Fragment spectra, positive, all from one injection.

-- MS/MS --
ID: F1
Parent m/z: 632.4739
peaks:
productMz 89.061, intensity 3112
productMz 121.065, intensity 2929, ion C8H9O+
productMz 133.086, intensity 8861
productMz 147.080, intensity 1628, ion C10H11O+
productMz 165.091, intensity 3506, ion C10H13O2+
productMz 177.112, intensity 3862
productMz 209.118, intensity 1809, ion C12H17O3+
productMz 221.139, intensity 1033
productMz 289.253, intensity 9389, ion C20H33O+
productMz 290.257, intensity 2156
productMz 315.268, intensity 980, ion C22H35O+
productMz 333.279, intensity 9999, ion C22H37O2+
productMz 334.282, intensity 2575
productMz 377.306, intensity 1181
productMz 447.259, intensity 3144, ion C22H39O9+
productMz 615.448, intensity 4394, ion C34H63O9+ loss of NH3
productMz 616.452, intensity 1681
productMz 632.475, intensity 2837, ion C34H66NO9+ precursor
Annotation: [M+NH4]+ of C34H62O9; a weak lead is CCCCCCCCc1ccc(OCCOCCOCCOCCOCCOCCOCCOCCOCCCC)cc1 or something close to it. Retention 8.5 min.

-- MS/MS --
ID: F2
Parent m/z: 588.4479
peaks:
productMz 89.061, intensity 3520
productMz 121.065, intensity 4416, ion C8H9O+
productMz 133.086, intensity 9408
productMz 147.081, intensity 1659, ion C10H11O+
productMz 149.095, intensity 838, ion C10H13O+
productMz 165.092, intensity 5087, ion C10H13O2+
productMz 177.113, intensity 3296
productMz 209.117, intensity 2479, ion C12H17O3+
productMz 289.253, intensity 9999, ion C20H33O+
productMz 290.257, intensity 2207
productMz 333.280, intensity 8944
productMz 334.282, intensity 2522
productMz 377.307, intensity 939
productMz 403.233, intensity 4709, ion C20H35O8+
productMz 404.236, intensity 1133
productMz 571.422, intensity 3974, ion C32H59O8+ loss of NH3
productMz 572.425, intensity 1431
productMz 588.447, intensity 1102, ion C32H62NO8+ precursor
Annotation: Likely formula C32H58O8 ([M+NH4]+, ion C32H62NO8+). Retention 8.5 min.
Structure candidates for C32H58O8 [M+NH4]+, most likely first: CCCCCCCCCCCCc1ccc(OCCOCCOCCOCCOCCOCCOCCO)cc1, p=53%; other, p=47%

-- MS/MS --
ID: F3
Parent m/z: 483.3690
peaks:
productMz 85.103, intensity 851
productMz 89.061, intensity 2257
productMz 93.069, intensity 709, ion C7H9+
productMz 121.065, intensity 9999, ion C8H9O+
productMz 122.067, intensity 1117
productMz 133.085, intensity 2771
productMz 135.080, intensity 1191, ion C9H11O+
productMz 147.080, intensity 2539, ion C10H11O+
productMz 149.096, intensity 1054, ion C10H13O+
productMz 165.090, intensity 4233, ion C10H13O2+
productMz 166.097, intensity 702
productMz 209.118, intensity 957, ion C12H17O3+
productMz 289.253, intensity 4587, ion C20H33O+
productMz 290.253, intensity 1234
productMz 315.181, intensity 1456, ion C16H27O6+
productMz 333.278, intensity 1417, ion C22H37O2+
productMz 480.517, intensity 1197
productMz 481.512, intensity 888
Annotation: [M+H]+ of C28H50O6; a weak lead is CCCCCCCCCCCCc1ccc(OCCOCCOCCOCCOCCO)cc1 or something close to it. Retention 8.6 min.
Structure candidates for C28H50O6 [M+H]+, most likely first: CCCCCCCCCCCCc1ccc(OCCOCCOCCOCCOCCO)cc1, p=53%; other, p=47%

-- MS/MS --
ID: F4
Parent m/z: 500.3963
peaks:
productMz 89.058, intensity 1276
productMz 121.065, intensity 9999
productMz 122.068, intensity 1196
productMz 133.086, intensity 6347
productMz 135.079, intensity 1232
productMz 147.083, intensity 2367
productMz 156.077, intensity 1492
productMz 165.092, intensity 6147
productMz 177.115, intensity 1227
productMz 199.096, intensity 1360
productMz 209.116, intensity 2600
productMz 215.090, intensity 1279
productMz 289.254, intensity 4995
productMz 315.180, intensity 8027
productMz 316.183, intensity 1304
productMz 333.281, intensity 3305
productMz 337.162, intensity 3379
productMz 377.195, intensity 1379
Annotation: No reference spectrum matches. No confident formula. Fragments with one fitting formula: 156.077 C6H10N3O2+, 133.086 C6H13O3+, 121.065 C8H9O+. Often a marker: 133.086 (polyethylene glycol unit); isomers are possible. Retention 8.6 min.

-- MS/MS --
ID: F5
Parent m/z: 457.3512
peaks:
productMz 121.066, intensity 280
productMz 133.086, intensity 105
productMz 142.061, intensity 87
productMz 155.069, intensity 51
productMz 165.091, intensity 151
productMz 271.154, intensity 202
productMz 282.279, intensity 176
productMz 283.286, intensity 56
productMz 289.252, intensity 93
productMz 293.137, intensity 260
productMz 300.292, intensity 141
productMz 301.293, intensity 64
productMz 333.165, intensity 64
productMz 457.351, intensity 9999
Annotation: Best ion formula, uncertain: C24H50NaO6+. This ion alone may not settle the call. Retention 8.6 min.

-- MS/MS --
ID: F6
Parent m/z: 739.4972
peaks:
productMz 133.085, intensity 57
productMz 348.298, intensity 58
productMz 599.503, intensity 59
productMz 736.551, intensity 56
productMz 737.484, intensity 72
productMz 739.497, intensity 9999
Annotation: The ion is C39H72NaO11+. This ion alone may not settle the call. Retention 8.7 min.

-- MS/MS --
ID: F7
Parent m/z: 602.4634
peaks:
productMz 89.061, intensity 2131
productMz 121.065, intensity 2387, ion C8H9O+
productMz 133.086, intensity 6098
productMz 135.082, intensity 815, ion C9H11O+
productMz 147.081, intensity 925, ion C10H11O+
productMz 165.091, intensity 2834, ion C10H13O2+
productMz 177.114, intensity 2749
productMz 209.117, intensity 1086, ion C12H17O3+
productMz 303.268, intensity 9999, ion C21H35O+
productMz 304.273, intensity 2612
productMz 347.295, intensity 4433
productMz 348.295, intensity 1339
productMz 391.322, intensity 659
productMz 403.234, intensity 2448, ion C20H35O8+
productMz 404.237, intensity 674
productMz 585.439, intensity 2400, ion C33H61O8+ loss of NH3
productMz 586.440, intensity 835
productMz 602.458, intensity 1147, ion C33H64NO8+ precursor
Annotation: Best ion formula, uncertain: C33H64NO8+. Retention 8.8 min.

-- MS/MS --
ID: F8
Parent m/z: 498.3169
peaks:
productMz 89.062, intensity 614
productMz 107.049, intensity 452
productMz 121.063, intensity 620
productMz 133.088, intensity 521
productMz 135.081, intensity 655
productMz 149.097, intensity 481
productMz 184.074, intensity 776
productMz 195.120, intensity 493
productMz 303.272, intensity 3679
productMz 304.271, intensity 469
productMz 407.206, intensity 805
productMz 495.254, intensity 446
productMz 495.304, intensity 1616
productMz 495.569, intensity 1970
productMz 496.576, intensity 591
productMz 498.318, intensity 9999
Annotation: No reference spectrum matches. No confident formula. Fragments with one fitting formula: 149.097 C10H13O+, 107.049 C7H7O+. Retention 8.9 min.

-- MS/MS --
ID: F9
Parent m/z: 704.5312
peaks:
productMz 89.059, intensity 3008
productMz 121.065, intensity 2668, ion C8H9O+
productMz 133.086, intensity 9823
productMz 149.097, intensity 1510, ion C10H13O+
productMz 163.113, intensity 1490, ion C11H15O+
productMz 165.091, intensity 3000, ion C10H13O2+
productMz 177.112, intensity 6791
productMz 209.117, intensity 2291, ion C12H17O3+
productMz 317.285, intensity 6347, ion C22H37O+
productMz 361.310, intensity 9999, ion C24H41O2+
productMz 362.315, intensity 2981
productMz 405.337, intensity 2494
productMz 491.284, intensity 2057, ion C24H43O10+
productMz 575.504, intensity 1471, ion C37H67O4+
productMz 687.503, intensity 3957, ion C38H71O10+ loss of NH3
productMz 688.510, intensity 2605
productMz 701.482, intensity 2976
productMz 704.531, intensity 6796, ion C38H74NO10+ precursor
Annotation: The ion is C38H74NO10+. This scan alone may not settle the call. Retention 9.0 min.

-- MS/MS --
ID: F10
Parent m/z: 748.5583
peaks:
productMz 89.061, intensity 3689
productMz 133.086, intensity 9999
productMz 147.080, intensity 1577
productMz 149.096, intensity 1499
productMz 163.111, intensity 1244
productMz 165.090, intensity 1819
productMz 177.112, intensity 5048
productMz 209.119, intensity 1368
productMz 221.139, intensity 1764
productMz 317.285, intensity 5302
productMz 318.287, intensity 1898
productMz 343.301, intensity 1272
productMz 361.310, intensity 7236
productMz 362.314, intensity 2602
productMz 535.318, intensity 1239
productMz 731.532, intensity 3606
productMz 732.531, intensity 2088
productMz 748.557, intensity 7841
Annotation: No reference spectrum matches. No confident formula. Neutral losses: NH3 to 731.532. Fragments with one fitting formula: 149.096 C10H13O+, 133.086 C6H13O3+. Often a marker: 133.086 (polyethylene glycol unit); isomers are possible. Retention 9.0 min.

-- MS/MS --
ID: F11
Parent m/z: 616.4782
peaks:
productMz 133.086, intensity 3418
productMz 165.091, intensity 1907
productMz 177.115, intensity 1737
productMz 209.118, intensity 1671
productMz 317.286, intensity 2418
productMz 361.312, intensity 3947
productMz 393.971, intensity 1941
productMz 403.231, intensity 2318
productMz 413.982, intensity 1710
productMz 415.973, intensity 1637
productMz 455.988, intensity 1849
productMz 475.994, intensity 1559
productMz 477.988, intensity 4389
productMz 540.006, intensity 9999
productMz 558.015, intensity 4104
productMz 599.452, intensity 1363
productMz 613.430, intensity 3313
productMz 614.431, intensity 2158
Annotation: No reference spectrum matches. No confident formula. Neutral losses: NH3 to 599.452. Fragments with one fitting formula: 133.086 C6H13O3+. Often a marker: 133.086 (polyethylene glycol unit); isomers are possible. Retention 9.0 min.

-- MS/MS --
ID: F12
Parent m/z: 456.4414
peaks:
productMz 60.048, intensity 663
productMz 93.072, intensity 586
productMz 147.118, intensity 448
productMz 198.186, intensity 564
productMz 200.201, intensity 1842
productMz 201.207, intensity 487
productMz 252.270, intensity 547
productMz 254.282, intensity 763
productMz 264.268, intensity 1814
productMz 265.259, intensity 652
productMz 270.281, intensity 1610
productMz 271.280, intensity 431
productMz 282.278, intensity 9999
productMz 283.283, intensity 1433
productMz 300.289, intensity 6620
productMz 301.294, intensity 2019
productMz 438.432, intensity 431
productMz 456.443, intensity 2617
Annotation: The ion is C28H58NO3+. Retention 9.2 min.

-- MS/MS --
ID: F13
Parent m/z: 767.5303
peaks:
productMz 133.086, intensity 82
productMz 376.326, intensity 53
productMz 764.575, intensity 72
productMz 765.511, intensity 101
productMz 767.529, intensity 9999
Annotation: Best ion formula, uncertain: C41H76NaO11+. This ion alone may not settle the call. Retention 9.2 min.

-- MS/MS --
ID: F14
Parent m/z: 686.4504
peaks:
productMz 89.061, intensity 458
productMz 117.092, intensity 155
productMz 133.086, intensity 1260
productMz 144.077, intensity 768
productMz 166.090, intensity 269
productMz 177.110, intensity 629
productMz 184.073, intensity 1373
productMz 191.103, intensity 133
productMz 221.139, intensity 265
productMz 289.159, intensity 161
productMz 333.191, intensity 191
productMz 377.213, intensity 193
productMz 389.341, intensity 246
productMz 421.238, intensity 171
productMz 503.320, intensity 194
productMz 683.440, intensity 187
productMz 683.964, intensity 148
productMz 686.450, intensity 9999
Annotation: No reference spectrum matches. No confident formula. Fragments with one fitting formula: 144.077 C5H10N3O2+, 133.086 C6H13O3+. Often a marker: 133.086 (polyethylene glycol unit); isomers are possible. Retention 9.5 min.

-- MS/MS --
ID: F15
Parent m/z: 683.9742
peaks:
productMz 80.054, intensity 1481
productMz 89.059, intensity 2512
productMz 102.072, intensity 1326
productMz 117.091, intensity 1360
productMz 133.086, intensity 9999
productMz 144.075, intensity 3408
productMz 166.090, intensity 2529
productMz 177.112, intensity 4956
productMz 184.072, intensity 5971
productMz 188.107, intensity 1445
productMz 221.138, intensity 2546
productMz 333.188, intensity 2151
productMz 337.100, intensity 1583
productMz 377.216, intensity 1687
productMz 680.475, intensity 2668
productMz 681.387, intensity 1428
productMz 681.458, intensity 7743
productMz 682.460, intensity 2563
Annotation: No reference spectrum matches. No confident formula. Fragments with one fitting formula: 133.086 C6H13O3+, 117.091 C6H13O2+, 89.059 C4H9O2+. Often a marker: 133.086 (polyethylene glycol unit), 89.059 (polyethylene glycol unit); isomers are possible. Retention 9.5 min.

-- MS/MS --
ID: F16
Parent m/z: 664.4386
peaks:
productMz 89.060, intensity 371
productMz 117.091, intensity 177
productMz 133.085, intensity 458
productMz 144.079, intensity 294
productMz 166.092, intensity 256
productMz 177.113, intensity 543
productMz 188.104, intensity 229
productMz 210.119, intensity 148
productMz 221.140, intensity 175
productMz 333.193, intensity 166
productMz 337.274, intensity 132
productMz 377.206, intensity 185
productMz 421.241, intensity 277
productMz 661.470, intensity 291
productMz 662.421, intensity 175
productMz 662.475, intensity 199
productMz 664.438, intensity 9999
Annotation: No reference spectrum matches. No confident formula. Fragments with one fitting formula: 117.091 C6H13O2+, 89.060 C4H9O2+. Often a marker: 89.060 (polyethylene glycol unit); isomers are possible. Retention 9.5 min.

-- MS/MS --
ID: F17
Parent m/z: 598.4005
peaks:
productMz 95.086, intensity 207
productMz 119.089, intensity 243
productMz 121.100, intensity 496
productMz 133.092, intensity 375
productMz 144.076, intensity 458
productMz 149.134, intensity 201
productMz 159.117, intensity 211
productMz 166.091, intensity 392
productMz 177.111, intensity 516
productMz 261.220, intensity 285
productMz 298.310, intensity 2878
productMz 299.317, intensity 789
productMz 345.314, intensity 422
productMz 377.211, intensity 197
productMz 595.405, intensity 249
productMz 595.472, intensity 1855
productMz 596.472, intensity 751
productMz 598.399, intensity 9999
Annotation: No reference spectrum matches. No confident formula. Fragments with one fitting formula: 159.117 C12H15+, 95.086 C7H11+. Retention 9.6 min.

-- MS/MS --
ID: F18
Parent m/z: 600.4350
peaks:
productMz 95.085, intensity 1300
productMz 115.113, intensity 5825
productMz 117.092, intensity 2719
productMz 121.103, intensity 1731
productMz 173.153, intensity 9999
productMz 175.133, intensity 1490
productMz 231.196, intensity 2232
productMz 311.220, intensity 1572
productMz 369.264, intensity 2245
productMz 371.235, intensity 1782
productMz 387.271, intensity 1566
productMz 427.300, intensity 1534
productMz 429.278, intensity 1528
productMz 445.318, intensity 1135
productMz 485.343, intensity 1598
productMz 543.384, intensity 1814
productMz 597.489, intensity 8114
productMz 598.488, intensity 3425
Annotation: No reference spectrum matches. No confident formula. Fragments with one fitting formula: 95.085 C7H11+. Retention 10.3 min.

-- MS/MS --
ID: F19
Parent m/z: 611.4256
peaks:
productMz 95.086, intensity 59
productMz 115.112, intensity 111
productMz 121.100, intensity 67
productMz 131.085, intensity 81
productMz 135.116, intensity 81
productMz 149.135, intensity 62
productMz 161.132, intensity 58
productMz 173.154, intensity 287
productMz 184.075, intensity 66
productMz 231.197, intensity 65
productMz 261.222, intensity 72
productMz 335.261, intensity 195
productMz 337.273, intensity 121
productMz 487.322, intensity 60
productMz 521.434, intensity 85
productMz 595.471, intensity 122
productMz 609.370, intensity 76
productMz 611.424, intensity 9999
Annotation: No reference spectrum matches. No confident formula. Fragments with one fitting formula: 173.154 C10H21O2+, 161.132 C12H17+, 135.116 C10H15+, 115.112 C7H15O+, 95.086 C7H11+. Retention 10.3 min.

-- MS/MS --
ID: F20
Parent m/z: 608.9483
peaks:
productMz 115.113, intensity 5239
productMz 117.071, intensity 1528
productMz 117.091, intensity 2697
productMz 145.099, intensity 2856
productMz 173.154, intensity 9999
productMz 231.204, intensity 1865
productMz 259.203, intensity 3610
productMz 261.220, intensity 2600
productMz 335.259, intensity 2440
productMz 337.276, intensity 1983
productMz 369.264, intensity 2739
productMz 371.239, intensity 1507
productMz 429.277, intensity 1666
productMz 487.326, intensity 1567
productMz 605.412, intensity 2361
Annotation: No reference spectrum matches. No confident formula. Fragments with one fitting formula: 173.154 C10H21O2+, 117.091 C6H13O2+. Retention 10.3 min.

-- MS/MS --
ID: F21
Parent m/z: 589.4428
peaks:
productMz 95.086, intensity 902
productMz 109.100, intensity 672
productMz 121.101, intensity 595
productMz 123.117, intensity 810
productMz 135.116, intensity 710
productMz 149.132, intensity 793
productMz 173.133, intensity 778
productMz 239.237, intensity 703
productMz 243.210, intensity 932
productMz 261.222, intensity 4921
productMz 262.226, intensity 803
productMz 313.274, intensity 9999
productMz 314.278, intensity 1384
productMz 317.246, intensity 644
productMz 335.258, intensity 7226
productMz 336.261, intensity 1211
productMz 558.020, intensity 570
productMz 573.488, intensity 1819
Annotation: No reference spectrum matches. No confident formula. Fragments with one fitting formula: 173.133 C13H17+, 149.132 C11H17+, 123.117 C9H15+, 121.101 C9H13+, 95.086 C7H11+. Retention 10.3 min.

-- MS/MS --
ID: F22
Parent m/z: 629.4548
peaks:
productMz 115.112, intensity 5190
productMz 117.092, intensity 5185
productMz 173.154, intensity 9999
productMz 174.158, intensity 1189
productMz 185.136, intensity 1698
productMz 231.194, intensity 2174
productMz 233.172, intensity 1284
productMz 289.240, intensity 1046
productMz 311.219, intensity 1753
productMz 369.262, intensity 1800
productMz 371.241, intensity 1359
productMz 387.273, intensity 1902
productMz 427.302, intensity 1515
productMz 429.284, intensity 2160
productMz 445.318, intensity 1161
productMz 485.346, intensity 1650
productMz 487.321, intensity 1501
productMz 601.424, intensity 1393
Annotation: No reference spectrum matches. No confident formula. Neutral losses: C2H4 to 601.424. Fragments with one fitting formula: 173.154 C10H21O2+, 115.112 C7H15O+. Retention 10.4 min.

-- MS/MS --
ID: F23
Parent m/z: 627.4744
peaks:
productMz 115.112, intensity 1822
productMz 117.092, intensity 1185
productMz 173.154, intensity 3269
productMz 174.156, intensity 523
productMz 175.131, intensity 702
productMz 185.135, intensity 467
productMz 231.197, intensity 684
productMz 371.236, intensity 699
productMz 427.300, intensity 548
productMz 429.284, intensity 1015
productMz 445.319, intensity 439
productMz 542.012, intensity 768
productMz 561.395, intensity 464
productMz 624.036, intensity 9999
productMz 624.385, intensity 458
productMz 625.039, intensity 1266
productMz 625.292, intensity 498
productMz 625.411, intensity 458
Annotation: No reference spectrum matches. No confident formula. Fragments with one fitting formula: 173.154 C10H21O2+, 117.092 C6H13O2+, 115.112 C7H15O+. Retention 10.5 min.

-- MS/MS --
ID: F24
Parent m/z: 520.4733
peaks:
productMz 95.084, intensity 654
productMz 105.071, intensity 615, ion C8H9+
productMz 109.102, intensity 1025, ion C8H13+
productMz 119.085, intensity 586
productMz 121.104, intensity 505
productMz 135.117, intensity 481, ion C10H15+
productMz 137.135, intensity 471
productMz 147.116, intensity 977, ion C11H15+
productMz 308.293, intensity 505
productMz 320.332, intensity 731, ion C22H42N+
productMz 324.323, intensity 530
productMz 334.347, intensity 2641, ion C23H44N+
productMz 335.351, intensity 542
productMz 336.330, intensity 1210
productMz 337.331, intensity 690
productMz 460.454, intensity 659
productMz 478.462, intensity 527, ion C31H60NO2+ loss of C2H2O
productMz 520.472, intensity 9999, ion C33H62NO3+ precursor
Annotation: Best ion formula, uncertain: C33H62NO3+. Retention 10.6 min.

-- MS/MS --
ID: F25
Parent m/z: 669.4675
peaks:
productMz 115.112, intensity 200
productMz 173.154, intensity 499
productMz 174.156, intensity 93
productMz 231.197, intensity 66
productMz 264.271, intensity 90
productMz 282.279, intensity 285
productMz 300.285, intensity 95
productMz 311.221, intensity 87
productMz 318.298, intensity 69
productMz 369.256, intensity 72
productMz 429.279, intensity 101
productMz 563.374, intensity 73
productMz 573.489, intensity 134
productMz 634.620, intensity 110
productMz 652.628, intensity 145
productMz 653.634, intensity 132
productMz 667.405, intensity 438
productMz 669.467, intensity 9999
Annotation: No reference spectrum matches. No confident formula. Fragments with one fitting formula: 173.154 C10H21O2+, 115.112 C7H15O+. Retention 10.6 min.

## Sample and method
Source given for the study: food metagenome
Mass spectrometer: maXis
Sample: setting: solid material, frozen; material: Lemon_peel; method: C18 reverse phase UHPLC, ESI positive, Bruker maXis impact HD; food category: food_source_plant; extract: ethanol-water (19:1)
Data set: GFOP - Food - Beverage - Data set 1
